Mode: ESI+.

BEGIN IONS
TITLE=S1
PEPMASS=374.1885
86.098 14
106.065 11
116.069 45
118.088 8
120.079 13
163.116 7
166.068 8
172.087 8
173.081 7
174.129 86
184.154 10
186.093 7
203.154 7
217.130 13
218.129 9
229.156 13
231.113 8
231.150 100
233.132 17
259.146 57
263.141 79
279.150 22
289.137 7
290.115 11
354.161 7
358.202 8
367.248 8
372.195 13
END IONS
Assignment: Tentative formulas, best first: C20H28N3O2S+, score 0.22. By mass alone: 118.088 C5H12NO2+, 116.069 C5H10NO2+, 86.098 C5H12N+. Retention time: 225 s.

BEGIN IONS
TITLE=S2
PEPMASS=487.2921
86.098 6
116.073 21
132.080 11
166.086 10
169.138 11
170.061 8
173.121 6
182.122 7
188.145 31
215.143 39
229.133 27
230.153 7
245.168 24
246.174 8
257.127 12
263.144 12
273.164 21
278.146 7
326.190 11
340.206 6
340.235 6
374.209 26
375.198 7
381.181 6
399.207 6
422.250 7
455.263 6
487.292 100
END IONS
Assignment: Ion C26H39N4O5+, likely [M+H]+ of C26H38N4O5; structure open. This scan alone may not settle the call. (p = 0.72). Retention time: 226 s.

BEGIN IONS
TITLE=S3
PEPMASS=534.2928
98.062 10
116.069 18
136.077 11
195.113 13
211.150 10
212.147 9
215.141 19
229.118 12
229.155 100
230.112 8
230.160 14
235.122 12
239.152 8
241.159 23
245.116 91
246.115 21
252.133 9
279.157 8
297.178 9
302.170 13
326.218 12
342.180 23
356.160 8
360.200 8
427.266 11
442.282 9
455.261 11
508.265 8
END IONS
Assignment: By mass alone: 116.069 C5H10NO2+, 98.062 C5H8NO+. Retention time: 226 s.

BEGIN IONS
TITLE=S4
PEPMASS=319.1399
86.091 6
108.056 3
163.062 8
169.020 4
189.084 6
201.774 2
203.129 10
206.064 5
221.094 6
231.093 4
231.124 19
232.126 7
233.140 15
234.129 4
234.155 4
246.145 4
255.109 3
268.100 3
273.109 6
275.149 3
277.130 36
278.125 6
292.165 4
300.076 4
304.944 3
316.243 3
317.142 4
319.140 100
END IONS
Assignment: Losses from the precursor: C2H2O to 277.130, C3H2O3 to 233.140. Retention time: 228 s.

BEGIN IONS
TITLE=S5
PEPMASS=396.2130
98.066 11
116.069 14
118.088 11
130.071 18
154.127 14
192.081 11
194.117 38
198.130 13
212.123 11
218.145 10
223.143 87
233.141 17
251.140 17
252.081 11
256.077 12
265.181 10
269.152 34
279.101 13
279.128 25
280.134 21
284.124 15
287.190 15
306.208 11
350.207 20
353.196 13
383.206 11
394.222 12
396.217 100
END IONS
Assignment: Ion C19H30N3O6+, likely [M+H]+ of C19H29N3O6; structure open. This scan alone may not settle the call. (p = 0.86). Retention time: 232 s.

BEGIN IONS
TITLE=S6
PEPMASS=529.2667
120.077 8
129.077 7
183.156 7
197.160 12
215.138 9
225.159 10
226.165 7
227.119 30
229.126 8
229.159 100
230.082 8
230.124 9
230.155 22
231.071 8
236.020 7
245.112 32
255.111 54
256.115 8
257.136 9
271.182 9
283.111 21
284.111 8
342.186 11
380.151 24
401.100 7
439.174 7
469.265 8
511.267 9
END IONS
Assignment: Tentative composition C27H37N4O7+. Another ion of the same compound would help confirm this. (p = 0.77). Retention time: 235 s.

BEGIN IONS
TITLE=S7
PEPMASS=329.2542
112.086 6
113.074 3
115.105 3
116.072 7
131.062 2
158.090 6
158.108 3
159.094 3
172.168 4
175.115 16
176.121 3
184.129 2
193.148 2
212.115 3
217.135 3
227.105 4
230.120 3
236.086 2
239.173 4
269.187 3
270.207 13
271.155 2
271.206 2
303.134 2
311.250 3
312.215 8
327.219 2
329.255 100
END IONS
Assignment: Assigned ions: 270.207 C15H28NO3+, 116.072 C5H10NO2+, 112.086 C5H10N3+. Tentative composition C16H33N4O3+. Retention time: 236 s.

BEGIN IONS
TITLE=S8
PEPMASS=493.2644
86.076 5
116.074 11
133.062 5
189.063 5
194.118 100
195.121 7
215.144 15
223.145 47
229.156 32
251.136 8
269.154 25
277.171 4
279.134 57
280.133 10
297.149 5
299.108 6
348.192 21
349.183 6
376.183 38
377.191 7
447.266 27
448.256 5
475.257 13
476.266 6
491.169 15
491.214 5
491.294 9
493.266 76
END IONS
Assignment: Main product ions: 376.183 C19H26N3O5+, 279.134 C14H19N2O4+, 223.145 C12H19N2O2+, 194.118 C11H16NO2+. Ion C24H37N4O7+, likely [M+H]+ of C24H36N4O7; structure open. (p = 0.83). Retention time: 239 s.

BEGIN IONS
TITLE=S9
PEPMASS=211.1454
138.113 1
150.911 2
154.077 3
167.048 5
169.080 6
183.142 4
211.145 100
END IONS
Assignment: Tentative composition C11H19N2O2+. This scan alone may not settle the call. Retention time: 245 s.

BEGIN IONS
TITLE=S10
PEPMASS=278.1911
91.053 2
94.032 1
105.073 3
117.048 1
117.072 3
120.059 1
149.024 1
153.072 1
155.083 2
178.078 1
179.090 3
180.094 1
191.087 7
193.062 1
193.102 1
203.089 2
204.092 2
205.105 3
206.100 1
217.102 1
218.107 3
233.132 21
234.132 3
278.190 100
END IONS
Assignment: Ion formula C20H24N+; adduct and structure open. This scan alone may not settle the call. (p = 0.95). Retention time: 245 s.

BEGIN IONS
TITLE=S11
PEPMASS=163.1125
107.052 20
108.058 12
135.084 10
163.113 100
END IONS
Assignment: Ion formula C11H15O+; adduct and structure open. This scan alone may not settle the call. Retention time: 250 s.

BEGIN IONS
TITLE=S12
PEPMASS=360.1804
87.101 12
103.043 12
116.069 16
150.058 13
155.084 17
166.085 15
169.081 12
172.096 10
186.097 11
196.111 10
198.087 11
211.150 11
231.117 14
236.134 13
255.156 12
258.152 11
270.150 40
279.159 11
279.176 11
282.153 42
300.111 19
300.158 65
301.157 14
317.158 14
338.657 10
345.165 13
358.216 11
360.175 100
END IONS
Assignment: Losses from the precursor: C2H4O2 to 300.158. By mass alone: 116.069 C5H10NO2+. Retention time: 252 s.

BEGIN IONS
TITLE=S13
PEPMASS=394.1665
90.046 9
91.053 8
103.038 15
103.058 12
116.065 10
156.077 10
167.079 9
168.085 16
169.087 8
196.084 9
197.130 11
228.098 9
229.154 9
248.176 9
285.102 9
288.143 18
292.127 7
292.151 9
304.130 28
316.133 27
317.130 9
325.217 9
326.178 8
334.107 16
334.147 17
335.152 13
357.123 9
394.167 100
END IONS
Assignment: Tentative formulas, best first: C20H28NO5S+, score 0.20. Losses from the precursor: C2H4O2 to 334.147. By mass alone: 103.038 C4H7O3+. Retention time: 253 s.

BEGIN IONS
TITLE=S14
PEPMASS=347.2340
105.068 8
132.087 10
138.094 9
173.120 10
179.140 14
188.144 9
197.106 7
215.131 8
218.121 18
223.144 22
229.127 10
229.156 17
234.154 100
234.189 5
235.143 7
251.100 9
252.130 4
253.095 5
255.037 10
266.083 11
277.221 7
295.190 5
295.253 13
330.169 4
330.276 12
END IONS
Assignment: Ion formula C20H31N2O3+; adduct and structure open. This scan alone may not settle the call. Some main peaks are unassigned, so the spectrum may be mixed. Retention time: 253 s.

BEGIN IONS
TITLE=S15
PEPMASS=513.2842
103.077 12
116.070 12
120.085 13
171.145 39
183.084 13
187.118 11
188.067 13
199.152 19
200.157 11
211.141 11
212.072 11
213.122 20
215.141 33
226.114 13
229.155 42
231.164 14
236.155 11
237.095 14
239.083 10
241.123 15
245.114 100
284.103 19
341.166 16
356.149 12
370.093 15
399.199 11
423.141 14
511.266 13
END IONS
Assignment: By mass alone: 116.070 C5H10NO2+. Retention time: 254 s.

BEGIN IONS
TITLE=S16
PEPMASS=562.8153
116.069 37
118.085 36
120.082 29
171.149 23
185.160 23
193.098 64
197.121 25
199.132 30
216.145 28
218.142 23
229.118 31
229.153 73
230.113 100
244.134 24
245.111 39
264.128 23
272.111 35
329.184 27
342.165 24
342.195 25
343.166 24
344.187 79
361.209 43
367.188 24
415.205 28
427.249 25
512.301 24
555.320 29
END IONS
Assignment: By mass alone: 118.085 C5H12NO2+, 116.069 C5H10NO2+. Retention time: 254 s.

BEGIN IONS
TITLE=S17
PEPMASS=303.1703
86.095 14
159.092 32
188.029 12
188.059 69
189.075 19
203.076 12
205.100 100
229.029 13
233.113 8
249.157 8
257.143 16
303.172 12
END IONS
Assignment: Ion C17H23N2O3+, likely [M+H]+ of C17H22N2O3; structure open. This scan alone may not settle the call. (p = 0.87). Retention time: 255 s.

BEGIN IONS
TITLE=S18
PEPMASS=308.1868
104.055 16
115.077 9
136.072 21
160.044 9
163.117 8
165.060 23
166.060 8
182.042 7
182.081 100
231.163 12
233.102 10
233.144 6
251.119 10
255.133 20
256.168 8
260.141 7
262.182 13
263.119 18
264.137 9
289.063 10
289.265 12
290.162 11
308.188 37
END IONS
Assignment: Main product ions: 262.182 C16H24NO2+, 182.081 C9H12NO3+, 115.077 C6H11O2+. Tentatively Tyr-C8:0, CCCCCCCC(=O)NC(Cc1ccc(O)cc1)C(=O)O (C17H25NO4, [M+H]+). Class: Carboxylic acids and derivatives. (p = 0.52). Retention time: 257 s.
Ranked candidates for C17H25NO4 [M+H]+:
  0.52 Tyr-C8:0, CCCCCCCC(=O)NC(Cc1ccc(O)cc1)C(=O)O
  0.48 none of these

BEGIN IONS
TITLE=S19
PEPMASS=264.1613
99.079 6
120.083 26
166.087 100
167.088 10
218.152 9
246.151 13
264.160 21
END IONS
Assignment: Tentatively Phe-C6:0, CCCCCC(=O)NC(Cc1ccccc1)C(=O)O (C15H21NO3, [M+H]+). (p = 0.64). Retention time: 257 s.
Ranked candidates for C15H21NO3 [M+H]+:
  0.64 Phe-C6:0, CCCCCC(=O)NC(Cc1ccccc1)C(=O)O
  0.07 2-(4-methylpentanoylamino)-3-phenylpropanoic acid, CC(C)CCC(=O)NC(Cc1ccccc1)C(=O)O
  0.29 none of these

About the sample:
Source: Staphylococcus capitis
Acquired on: maXis
Study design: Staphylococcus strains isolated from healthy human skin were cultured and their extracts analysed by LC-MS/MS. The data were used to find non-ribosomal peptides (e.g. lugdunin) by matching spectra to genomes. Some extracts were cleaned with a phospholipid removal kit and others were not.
Sample metadata: extract: methanol; material: bacterial culture supernatant extract; setting: healthy human skin isolate; medium: Tryptic Soy Broth
Project: Staphylococcus healthy skin isolates
